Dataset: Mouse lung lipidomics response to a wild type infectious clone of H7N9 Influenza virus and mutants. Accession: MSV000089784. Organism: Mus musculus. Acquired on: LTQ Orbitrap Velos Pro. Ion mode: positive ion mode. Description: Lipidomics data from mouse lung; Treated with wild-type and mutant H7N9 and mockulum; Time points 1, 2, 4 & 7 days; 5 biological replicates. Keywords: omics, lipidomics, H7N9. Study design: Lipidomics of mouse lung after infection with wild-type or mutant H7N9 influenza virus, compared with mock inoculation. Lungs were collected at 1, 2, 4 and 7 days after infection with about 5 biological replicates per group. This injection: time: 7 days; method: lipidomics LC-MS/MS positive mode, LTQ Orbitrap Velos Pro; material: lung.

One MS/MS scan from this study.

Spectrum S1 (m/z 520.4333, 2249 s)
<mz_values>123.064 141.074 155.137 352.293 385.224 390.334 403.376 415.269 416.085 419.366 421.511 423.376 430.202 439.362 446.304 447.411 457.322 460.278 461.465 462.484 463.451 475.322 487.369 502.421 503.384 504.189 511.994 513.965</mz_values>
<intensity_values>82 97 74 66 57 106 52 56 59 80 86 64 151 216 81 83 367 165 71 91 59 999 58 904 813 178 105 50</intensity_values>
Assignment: Ion formula probably C32H58NO4+. Some main peaks are unassigned, so the spectrum may be mixed.
